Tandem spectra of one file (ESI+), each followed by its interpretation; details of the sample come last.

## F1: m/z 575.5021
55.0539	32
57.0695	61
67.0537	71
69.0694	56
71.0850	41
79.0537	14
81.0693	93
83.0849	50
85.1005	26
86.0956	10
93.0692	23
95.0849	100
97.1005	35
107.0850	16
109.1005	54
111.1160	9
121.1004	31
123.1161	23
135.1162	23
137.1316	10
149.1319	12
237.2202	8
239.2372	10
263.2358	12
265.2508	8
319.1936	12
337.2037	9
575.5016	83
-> Small ions: 149.1319 C11H17+, 137.1316 C10H17+, 135.1162 C10H15+, 123.1161 C9H15+, 121.1004 C9H13+, 111.1160 C8H15+, 109.1005 C8H13+, 107.0850 C8H11+, 97.1005 C7H13+, 95.0849 C7H11+, 93.0692 C7H9+, 86.0956 C5H12N+, 85.1005 C6H13+, 83.0849 C6H11+, 81.0693 C6H9+, 79.0537 C6H7+, 71.0850 C5H11+, 69.0694 C5H9+, 67.0537 C5H7+, 57.0695 C4H9+, 55.0539 C4H7+. No formula scored well. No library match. Observed at 1039 s.

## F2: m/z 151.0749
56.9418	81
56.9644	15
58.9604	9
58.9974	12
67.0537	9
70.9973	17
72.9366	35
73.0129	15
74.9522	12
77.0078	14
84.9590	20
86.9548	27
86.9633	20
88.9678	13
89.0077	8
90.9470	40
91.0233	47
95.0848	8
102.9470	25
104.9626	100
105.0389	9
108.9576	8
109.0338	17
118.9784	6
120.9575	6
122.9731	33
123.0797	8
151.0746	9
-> Ion formula C9H11O2+; adduct and structure open. Some main peaks are unassigned, so the spectrum may be mixed. Observed at 1039 s.

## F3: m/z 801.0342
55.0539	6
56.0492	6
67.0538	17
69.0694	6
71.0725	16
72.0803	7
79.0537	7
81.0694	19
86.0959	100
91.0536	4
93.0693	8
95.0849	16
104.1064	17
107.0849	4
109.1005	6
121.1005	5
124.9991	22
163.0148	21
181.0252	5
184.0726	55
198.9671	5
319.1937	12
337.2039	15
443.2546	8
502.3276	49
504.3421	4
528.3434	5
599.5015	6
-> Small ions: 109.1005 C8H13+, 104.1064 C5H14NO+, 95.0849 C7H11+, 93.0693 C7H9+, 86.0959 C5H12N+, 81.0694 C6H9+, 79.0537 C6H7+, 72.0803 C4H10N+, 69.0694 C5H9+, 67.0538 C5H7+, 56.0492 C3H6N+, 55.0539 C4H7+. Often a marker: 104.1064 (choline); isomers are possible. No formula scored well. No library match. Observed at 1040 s.

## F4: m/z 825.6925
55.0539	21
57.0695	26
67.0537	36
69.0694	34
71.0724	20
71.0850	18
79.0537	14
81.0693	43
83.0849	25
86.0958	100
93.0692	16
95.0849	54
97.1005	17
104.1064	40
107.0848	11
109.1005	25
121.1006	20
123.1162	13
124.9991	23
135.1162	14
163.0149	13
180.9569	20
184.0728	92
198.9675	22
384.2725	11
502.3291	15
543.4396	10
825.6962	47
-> Small ions: 135.1162 C10H15+, 123.1162 C9H15+, 121.1006 C9H13+, 109.1005 C8H13+, 107.0848 C8H11+, 104.1064 C5H14NO+, 97.1005 C7H13+, 95.0849 C7H11+, 93.0692 C7H9+, 86.0958 C5H12N+, 83.0849 C6H11+, 81.0693 C6H9+, 79.0537 C6H7+, 71.0850 C5H11+, 69.0694 C5H9+, 67.0537 C5H7+, 57.0695 C4H9+, 55.0539 C4H7+. Often a marker: 104.1064 (choline); isomers are possible. No formula scored well. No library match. Observed at 1043 s.

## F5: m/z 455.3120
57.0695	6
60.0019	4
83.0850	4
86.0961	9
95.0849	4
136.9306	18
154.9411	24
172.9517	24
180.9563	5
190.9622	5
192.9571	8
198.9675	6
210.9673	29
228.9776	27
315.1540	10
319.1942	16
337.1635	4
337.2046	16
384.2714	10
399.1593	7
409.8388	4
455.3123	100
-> Small ions: 95.0849 C7H11+, 86.0961 C5H12N+, 83.0850 C6H11+, 57.0695 C4H9+. Often a marker: 86.0961 (leucine or isoleucine immonium); isomers are possible. No formula scored well. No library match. Observed at 1043 s.

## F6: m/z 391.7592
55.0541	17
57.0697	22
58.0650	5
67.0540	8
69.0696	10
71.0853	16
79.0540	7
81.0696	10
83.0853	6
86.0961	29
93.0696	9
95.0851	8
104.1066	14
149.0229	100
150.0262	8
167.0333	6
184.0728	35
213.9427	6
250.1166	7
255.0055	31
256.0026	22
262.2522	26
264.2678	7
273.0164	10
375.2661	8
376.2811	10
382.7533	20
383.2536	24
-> Small ions: 104.1066 C5H14NO+, 95.0851 C7H11+, 93.0696 C7H9+, 86.0961 C5H12N+, 83.0853 C6H11+, 81.0696 C6H9+, 79.0540 C6H7+, 71.0853 C5H11+, 69.0696 C5H9+, 67.0540 C5H7+, 58.0650 C3H8N+, 57.0697 C4H9+, 55.0541 C4H7+. No formula scored well. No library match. Observed at 1046 s.

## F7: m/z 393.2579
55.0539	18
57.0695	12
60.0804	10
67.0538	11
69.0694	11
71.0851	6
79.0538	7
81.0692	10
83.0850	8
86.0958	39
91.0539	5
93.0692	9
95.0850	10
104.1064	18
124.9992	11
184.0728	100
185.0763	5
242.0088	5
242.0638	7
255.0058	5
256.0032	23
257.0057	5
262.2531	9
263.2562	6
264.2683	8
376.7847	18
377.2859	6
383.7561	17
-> Small ions: 104.1064 C5H14NO+, 95.0850 C7H11+, 93.0692 C7H9+, 91.0539 C7H7+, 86.0958 C5H12N+, 83.0850 C6H11+, 81.0692 C6H9+, 79.0538 C6H7+, 71.0851 C5H11+, 69.0694 C5H9+, 67.0538 C5H7+, 60.0804 C3H10N+, 57.0695 C4H9+, 55.0539 C4H7+. Often a marker: 104.1064 (choline); isomers are possible. No formula scored well. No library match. Observed at 1047 s.

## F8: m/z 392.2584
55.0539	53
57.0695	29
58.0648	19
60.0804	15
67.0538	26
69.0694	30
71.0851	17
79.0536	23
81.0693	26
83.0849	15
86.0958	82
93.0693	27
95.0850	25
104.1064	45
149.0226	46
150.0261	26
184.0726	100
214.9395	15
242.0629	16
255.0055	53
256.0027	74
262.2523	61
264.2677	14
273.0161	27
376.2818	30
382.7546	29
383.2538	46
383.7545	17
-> Small ions: 104.1064 C5H14NO+, 95.0850 C7H11+, 93.0693 C7H9+, 86.0958 C5H12N+, 83.0849 C6H11+, 81.0693 C6H9+, 79.0536 C6H7+, 71.0851 C5H11+, 69.0694 C5H9+, 67.0538 C5H7+, 60.0804 C3H10N+, 58.0648 C3H8N+, 57.0695 C4H9+, 55.0539 C4H7+. Often a marker: 104.1064 (choline); isomers are possible. No formula scored well. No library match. Observed at 1048 s.

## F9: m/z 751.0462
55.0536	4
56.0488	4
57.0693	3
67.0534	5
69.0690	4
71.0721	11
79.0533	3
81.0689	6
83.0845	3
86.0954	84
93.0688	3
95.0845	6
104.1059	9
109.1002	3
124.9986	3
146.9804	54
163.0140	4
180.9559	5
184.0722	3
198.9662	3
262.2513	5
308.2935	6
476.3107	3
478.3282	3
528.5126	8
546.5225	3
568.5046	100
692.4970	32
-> Small ions: 104.1059 C5H14NO+, 95.0845 C7H11+, 86.0954 C5H12N+, 81.0689 C6H9+, 67.0534 C5H7+. No formula scored well. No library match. Observed at 1049 s.

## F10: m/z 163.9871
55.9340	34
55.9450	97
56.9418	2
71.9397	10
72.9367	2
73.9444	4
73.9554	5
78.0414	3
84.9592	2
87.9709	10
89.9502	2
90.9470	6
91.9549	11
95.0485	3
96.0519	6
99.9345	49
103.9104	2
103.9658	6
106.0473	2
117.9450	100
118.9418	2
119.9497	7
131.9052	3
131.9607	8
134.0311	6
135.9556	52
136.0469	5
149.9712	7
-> Likely inorganic or metal-containing ion. (p = 0.80). Observed at 1049 s.

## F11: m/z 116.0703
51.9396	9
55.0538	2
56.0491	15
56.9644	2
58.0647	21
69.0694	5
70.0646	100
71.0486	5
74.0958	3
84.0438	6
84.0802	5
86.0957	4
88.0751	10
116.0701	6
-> Tentatively Proline, O=C(O)C1CCCN1 (C5H9NO2, [M+H]+). (p = 0.69). Observed at 1050 s.
Chance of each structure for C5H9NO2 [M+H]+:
  Proline, O=C(O)C1CCCN1, p=0.69
  something else, p=0.31
Peaks:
  56.0491 = C3H6N+ (C2H4O2 lost)
  58.0647 = C3H8N+ (C2H2O2 lost)
  70.0646 = C4H8N+ (CH2O2 lost)
  71.0486 = C4H7O+ (CH3NO lost)
  84.0438 = C4H6NO+ (CH4O lost)
  88.0751 = C4H10NO+ (CO lost)
  116.0701 = C5H10NO2+ precursor

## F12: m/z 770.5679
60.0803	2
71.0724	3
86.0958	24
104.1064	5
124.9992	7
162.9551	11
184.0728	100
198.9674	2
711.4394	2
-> Tentative composition C43H81NO8P+. (p = 0.81). Observed at 1052 s.
Peaks:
  86.0958 = C5H12N+
  104.1064 = C5H14NO+
  124.9992 = C2H6O4P+
  184.0728 = C5H15NO4P+

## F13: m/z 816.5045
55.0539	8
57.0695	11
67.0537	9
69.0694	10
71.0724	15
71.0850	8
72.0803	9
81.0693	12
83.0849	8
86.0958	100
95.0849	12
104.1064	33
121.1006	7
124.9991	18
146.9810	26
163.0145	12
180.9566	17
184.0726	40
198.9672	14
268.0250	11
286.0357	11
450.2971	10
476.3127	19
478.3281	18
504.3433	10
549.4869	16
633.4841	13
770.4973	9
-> Small ions: 121.1006 C9H13+, 104.1064 C5H14NO+, 95.0849 C7H11+, 86.0958 C5H12N+, 83.0849 C6H11+, 81.0693 C6H9+, 72.0803 C4H10N+, 71.0850 C5H11+, 69.0694 C5H9+, 67.0537 C5H7+, 57.0695 C4H9+, 55.0539 C4H7+. Often a marker: 104.1064 (choline); isomers are possible. No formula scored well. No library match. Observed at 1052 s.

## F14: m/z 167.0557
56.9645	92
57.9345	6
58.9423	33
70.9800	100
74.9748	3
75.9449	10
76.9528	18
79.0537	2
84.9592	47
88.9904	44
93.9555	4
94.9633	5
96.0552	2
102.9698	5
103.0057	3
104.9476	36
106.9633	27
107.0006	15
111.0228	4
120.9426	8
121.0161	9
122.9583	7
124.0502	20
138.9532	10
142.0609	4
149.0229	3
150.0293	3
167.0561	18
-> C6H7N4O2+; most likely C6H6N4O2 as [M+H]+. No structure assigned. Some main peaks are unassigned, so the spectrum may be mixed. Observed at 1057 s.

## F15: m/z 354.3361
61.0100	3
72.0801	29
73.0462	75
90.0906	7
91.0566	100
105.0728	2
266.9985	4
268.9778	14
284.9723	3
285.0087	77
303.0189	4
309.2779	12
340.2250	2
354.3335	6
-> Tentative composition C22H44NO2+. Some main peaks are unassigned, so the spectrum may be mixed. Observed at 1084 s.

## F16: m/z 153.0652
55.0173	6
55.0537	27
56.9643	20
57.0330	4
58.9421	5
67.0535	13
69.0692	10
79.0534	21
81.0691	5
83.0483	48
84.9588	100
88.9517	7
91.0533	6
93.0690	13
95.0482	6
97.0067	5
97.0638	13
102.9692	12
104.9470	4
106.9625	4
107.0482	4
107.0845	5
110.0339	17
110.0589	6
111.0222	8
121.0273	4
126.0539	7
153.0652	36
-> Tentative composition C7H9N2O2+. This spectrum alone may not be enough to confirm it. Observed at 1095 s.

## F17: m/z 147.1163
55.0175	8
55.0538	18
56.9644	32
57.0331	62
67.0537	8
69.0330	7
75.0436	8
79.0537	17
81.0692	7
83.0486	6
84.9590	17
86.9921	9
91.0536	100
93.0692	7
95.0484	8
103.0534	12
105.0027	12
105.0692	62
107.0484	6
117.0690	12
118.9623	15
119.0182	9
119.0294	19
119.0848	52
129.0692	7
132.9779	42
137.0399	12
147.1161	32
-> Tentative composition C11H15+. Possibly formed in the source. (p = 0.85). Observed at 1115 s.
Peaks:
  55.0538 = C4H7+ (C7H8 lost)
  67.0537 = C5H7+ (C6H8 lost)
  79.0537 = C6H7+ (C5H8 lost)
  81.0692 = C6H9+ (C5H6 lost)
  91.0536 = C7H7+ (C4H8 lost)
  93.0692 = C7H9+ (C4H6 lost)
  103.0534 = C8H7+ (C3H8 lost)
  105.0692 = C8H9+ (C3H6 lost)
  117.0690 = C9H9+ (C2H6 lost)
  119.0848 = C9H11+ (C2H4 lost)
  147.1161 = C11H15+ precursor

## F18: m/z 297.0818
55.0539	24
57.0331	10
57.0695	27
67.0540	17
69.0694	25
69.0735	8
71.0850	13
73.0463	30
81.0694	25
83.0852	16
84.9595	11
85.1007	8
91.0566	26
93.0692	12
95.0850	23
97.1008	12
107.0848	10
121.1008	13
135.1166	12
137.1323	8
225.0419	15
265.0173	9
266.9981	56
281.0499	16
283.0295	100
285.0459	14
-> Small ions: 95.0850 C7H11+, 93.0692 C7H9+, 85.1007 C6H13+, 83.0852 C6H11+, 81.0694 C6H9+, 71.0850 C5H11+, 69.0694 C5H9+, 67.0540 C5H7+, 57.0695 C4H9+, 57.0331 C3H5O+, 55.0539 C4H7+. No formula scored well. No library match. Observed at 1122 s.

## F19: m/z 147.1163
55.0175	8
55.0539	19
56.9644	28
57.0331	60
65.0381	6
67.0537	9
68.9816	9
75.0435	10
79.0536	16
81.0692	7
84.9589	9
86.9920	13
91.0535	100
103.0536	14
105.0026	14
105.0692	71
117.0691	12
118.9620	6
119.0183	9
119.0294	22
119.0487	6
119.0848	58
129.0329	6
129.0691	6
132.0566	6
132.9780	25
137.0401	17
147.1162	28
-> Tentative composition C11H15+. Possibly formed in the source. (p = 0.85). Observed at 1176 s.
Peaks:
  55.0539 = C4H7+ (C7H8 lost)
  65.0381 = C5H5+ (C6H10 lost)
  67.0537 = C5H7+ (C6H8 lost)
  79.0536 = C6H7+ (C5H8 lost)
  81.0692 = C6H9+ (C5H6 lost)
  91.0535 = C7H7+ (C4H8 lost)
  103.0536 = C8H7+ (C3H8 lost)
  105.0692 = C8H9+ (C3H6 lost)
  117.0691 = C9H9+ (C2H6 lost)
  119.0848 = C9H11+ (C2H4 lost)
  147.1162 = C11H15+ precursor

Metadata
Organism or sample type: Homo sapiens
MS platform: Orbitrap Fusion Lumos
Method: C18 HSS T3, positive mode
Material: plasma (NIST SRM 1950)
Extract: cold ethanol protein precipitation
Dataset: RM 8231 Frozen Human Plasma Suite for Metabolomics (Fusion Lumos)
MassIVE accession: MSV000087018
